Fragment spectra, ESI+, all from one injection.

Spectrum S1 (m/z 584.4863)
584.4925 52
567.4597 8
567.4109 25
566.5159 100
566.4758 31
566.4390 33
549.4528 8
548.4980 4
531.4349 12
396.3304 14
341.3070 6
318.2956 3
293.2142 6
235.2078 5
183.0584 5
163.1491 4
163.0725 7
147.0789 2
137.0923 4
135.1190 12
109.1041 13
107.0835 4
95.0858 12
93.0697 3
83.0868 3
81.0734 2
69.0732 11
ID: Precursor loses H2O to 566.4758. Low-mass fragments fit 95.0858 C7H11+. Observed at 9.7 min.

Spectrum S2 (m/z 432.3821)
432.3801 33 C28H50NO2+ precursor
415.3604 62 C28H47O2+ loss of NH3
415.3362 12
414.3453 24
397.3467 100 C28H45O+ loss of H2O + NH3
379.3403 42 C28H43+ loss of 2 H2O + NH3
337.2938 11
313.2669 24
299.2345 10
271.2074 10
215.1455 12 C15H19O+
175.1099 25
161.0995 10
147.1177 11 C11H15+
143.0860 7 C11H11+
135.1175 7 C10H15+
135.0813 7 C9H11O+
133.1031 17
121.1048 15
119.0867 17 C9H11+
107.0879 12
107.0455 15
95.0888 13
85.1052 7
81.0721 16
71.0856 7 C5H11+
69.0703 8 C5H9+
60.0829 30
ID: Best ion formula, uncertain: C28H50NO2+. This ion alone may not settle the call. Observed at 9.6 min.

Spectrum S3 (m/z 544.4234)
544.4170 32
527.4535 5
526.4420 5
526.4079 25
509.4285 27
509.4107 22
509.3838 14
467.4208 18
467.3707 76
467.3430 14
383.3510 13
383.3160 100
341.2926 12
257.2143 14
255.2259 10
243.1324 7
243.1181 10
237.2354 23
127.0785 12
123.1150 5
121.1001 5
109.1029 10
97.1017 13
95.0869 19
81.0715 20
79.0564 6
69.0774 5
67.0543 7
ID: Precursor loses H2O + NH3 to 509.3838. Low-mass fragments fit 109.1029 C8H13+, 97.1017 C7H13+, 95.0869 C7H11+, 81.0715 C6H9+. Observed at 9.7 min.

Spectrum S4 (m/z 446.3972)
446.3925 10
429.3729 100 C29H49O2+ loss of NH3
429.3402 16
428.3587 30
411.3734 10
411.3519 31
411.3116 10
410.3437 29
273.1835 8
257.1893 10
225.1637 11 C17H21+
189.1655 7 C14H21+
185.1281 4
177.1286 6 C12H17O+
175.1067 13
161.0954 4 C11H13O+
159.1193 9
157.0959 10
147.1200 10
145.1028 10 C11H13+
135.1166 4
121.0619 5
114.1258 5
105.0702 3
95.0851 18 C7H11+
91.0552 5 C7H7+
83.0870 16 C6H11+
69.0697 5 C5H9+
ID: Best ion formula, uncertain: C29H52NO2+. A better scan would help confirm this. Observed at 9.7 min.

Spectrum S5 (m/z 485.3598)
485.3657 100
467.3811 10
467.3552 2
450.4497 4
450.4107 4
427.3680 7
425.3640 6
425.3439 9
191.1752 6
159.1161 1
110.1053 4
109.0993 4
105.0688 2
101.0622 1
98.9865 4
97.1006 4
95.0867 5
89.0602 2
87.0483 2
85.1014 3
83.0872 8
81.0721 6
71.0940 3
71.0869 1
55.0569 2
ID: Best ion formula, uncertain: C29H50NaO4+. This ion alone may not settle the call. Observed at 9.7 min.

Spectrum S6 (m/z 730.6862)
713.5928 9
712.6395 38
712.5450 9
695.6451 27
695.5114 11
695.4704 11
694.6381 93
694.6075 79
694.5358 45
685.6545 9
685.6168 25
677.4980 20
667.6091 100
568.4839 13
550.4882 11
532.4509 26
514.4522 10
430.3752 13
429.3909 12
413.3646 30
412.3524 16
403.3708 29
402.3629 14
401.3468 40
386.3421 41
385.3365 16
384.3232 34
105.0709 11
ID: Precursor loses H2O + NH3 to 695.6451. Low-mass fragments fit 105.0709 C8H9+. Observed at 9.7 min.

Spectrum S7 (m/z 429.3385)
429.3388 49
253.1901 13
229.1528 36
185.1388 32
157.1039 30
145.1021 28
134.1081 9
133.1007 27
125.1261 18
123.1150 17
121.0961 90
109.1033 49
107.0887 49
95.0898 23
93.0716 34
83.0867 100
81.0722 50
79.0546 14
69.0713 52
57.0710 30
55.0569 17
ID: Ion formula C28H45O3+; adduct and structure open. Observed at 9.7 min.

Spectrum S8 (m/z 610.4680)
593.4789 4
593.4512 2
593.4030 2
592.5466 2
592.4589 6 C35H62NO6+ loss of H2O
575.4684 4
435.3480 3
413.4203 3
413.3762 100 C29H49O+ loss of C6H15NO6
400.9830 4
395.3653 67
356.0733 4
355.0776 11
355.0528 2
266.9946 6
241.1903 6
222.0765 2
221.0858 3
213.1664 4
198.0970 3
161.1402 2
159.1172 5 C12H15+
147.1229 3
135.1203 4
111.1190 3
95.0822 3
81.0710 2
73.0496 3
ID: Ion C35H64NO7+, likely [M+NH4]+ of C35H60O7; structure open. Observed at 9.6 min.

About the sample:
Source given for the study: unidentified soil organisms
Acquired on: TripleTOF 5600
Material: soil
Method: positive mode, TripleTOF 5600
Study: Nitrogen deposition soil samples
MassIVE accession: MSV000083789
